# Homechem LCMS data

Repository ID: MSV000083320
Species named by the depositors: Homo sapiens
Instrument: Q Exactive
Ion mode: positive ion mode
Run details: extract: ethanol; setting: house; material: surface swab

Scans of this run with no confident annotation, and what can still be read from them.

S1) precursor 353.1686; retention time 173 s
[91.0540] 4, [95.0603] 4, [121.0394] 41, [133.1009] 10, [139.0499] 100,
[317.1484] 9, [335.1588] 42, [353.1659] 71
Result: Losses from the precursor: H2O to 335.1588. By mass alone: 139.0499 C6H7N2O2+, 133.1009 C10H13+.

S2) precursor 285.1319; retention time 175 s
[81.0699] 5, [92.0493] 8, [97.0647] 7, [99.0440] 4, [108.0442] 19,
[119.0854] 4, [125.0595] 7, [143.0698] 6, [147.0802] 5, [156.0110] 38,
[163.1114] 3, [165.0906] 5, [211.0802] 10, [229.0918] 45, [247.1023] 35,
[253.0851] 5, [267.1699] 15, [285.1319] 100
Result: By mass alone: 163.1114 C11H15O+, 143.0698 C7H11O3+, 125.0595 C7H9O2+, 119.0854 C9H11+, 108.0442 C6H6NO+, 99.0440 C5H7O2+, 97.0647 C6H9O+, 92.0493 C6H6N+, 81.0699 C6H9+.

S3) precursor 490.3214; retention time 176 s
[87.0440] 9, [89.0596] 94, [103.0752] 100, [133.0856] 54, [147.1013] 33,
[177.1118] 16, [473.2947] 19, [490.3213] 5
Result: [M+NH4]+ of C21H44O11, probably COCCOCCOCCOCCOCCOCCOCCOCCOCCOCCO. Class: Organooxygen compounds.
Structure candidates for C21H44O11 [M+NH4]+, most likely first: COCCOCCOCCOCCOCCOCCOCCOCCOCCOCCO (75%); none of these (25%)
Fragment ions: 490.3213 = C21H48NO11+ (precursor); 473.2947 = C21H45O11+; 177.1118 = C8H17O4+; 147.1013 = C7H15O3+ from *CCOCCOCCOC; 133.0856 = C6H13O3+; 103.0752 = C5H11O2+ from *CCOCCOC; 89.0596 = C4H9O2+; 87.0440 = C4H7O2+

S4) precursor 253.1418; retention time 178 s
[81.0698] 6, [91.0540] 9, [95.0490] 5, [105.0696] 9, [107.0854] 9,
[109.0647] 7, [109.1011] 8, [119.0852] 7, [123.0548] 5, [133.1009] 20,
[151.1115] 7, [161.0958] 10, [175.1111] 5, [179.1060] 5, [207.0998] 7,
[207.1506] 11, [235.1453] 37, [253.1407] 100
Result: Losses from the precursor: C2H6O to 207.0998. By mass alone: 151.1115 C10H15O+, 133.1009 C10H13+, 119.0852 C9H11+, 109.1011 C8H13+, 109.0647 C7H9O+, 107.0854 C8H11+, 105.0696 C8H9+, 95.0490 C6H7O+, 91.0540 C7H7+, 81.0698 C6H9+. Often a marker: 91.0540 (benzyl or tropylium); isomers are possible.

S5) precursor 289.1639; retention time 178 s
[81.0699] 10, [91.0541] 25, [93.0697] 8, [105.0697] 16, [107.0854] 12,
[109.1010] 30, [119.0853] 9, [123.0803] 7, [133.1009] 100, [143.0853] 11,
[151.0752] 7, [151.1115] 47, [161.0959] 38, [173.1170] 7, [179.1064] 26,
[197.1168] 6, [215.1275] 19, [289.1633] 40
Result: Tentatively the lipid MG 11:2;O2 (C14H24O6, [M+H]+).
Fragment ions: 289.1633 = C14H25O6+ (precursor); 215.1275 = C11H19O4+; 197.1168 = C11H17O3+; 179.1064 = C11H15O2+; 173.1170 = C9H17O3+; 161.0959 = C11H13O+; 151.1115 = C10H15O+; 151.0752 = C9H11O2+; 143.0853 = C11H11+; 133.1009 = C10H13+; 123.0803 = C8H11O+; 119.0853 = C9H11+; 109.1010 = C8H13+; 107.0854 = C8H11+; 105.0697 = C8H9+; 93.0697 = C7H9+; 91.0541 = C7H7+; 81.0699 = C6H9+

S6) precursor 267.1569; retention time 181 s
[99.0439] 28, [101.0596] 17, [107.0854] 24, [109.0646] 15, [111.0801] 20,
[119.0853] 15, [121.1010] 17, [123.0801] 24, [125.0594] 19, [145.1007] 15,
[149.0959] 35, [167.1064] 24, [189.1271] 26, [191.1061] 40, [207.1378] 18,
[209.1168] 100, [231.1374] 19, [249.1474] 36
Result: Best ion formula, uncertain: C13H24NaO4+. A better scan would help confirm this.
Fragment ions: 207.1378 = C13H19O2+; 189.1271 = C13H17O+; 167.1064 = C10H15O2+; 149.0959 = C10H13O+; 145.1007 = C11H13+; 125.0594 = C7H9O2+; 123.0801 = C8H11O+; 121.1010 = C9H13+; 119.0853 = C9H11+; 111.0801 = C7H11O+; 109.0646 = C7H9O+; 107.0854 = C8H11+; 101.0596 = C5H9O2+; 99.0439 = C5H7O2+

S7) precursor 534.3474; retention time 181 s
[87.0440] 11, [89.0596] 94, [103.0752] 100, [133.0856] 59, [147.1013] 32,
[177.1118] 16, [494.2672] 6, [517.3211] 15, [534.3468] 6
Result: [M+NH4]+ of C23H48O12, probably COCCOCCOCCOCCOCCOCCOCCOCCOCCOCCOCCO. Class: Organooxygen compounds.
Structure candidates for C23H48O12 [M+NH4]+, most likely first: COCCOCCOCCOCCOCCOCCOCCOCCOCCOCCOCCO (77%); none of these (23%)
Fragment ions: 534.3468 = C23H52NO12+ (precursor); 517.3211 = C23H49O12+; 177.1118 = C8H17O4+; 147.1013 = C7H15O3+ from *CCOCCOCCOC; 133.0856 = C6H13O3+; 103.0752 = C5H11O2+ from *CCOCCOC; 89.0596 = C4H9O2+; 87.0440 = C4H7O2+

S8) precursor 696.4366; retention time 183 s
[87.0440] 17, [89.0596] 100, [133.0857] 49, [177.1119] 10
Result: [M+NH4]+ of C30H62O16, probably HO-PEG15-OH, OCCOCCOCCOCCOCCOCCOCCOCCOCCOCCOCCOCCOCCOCCOCCO. Class: Organooxygen compounds.
Structure candidates for C30H62O16 [M+NH4]+, most likely first: HO-PEG15-OH, OCCOCCOCCOCCOCCOCCOCCOCCOCCOCCOCCOCCOCCOCCOCCO (89%); none of these (11%)
Fragment ions: 177.1119 = C8H17O4+ from *CCOCCOCCOCCO; 133.0857 = C6H13O3+ from *CCOCCOCCO; 89.0596 = C4H9O2+ from *CCOCCO; 87.0440 = C4H7O2+
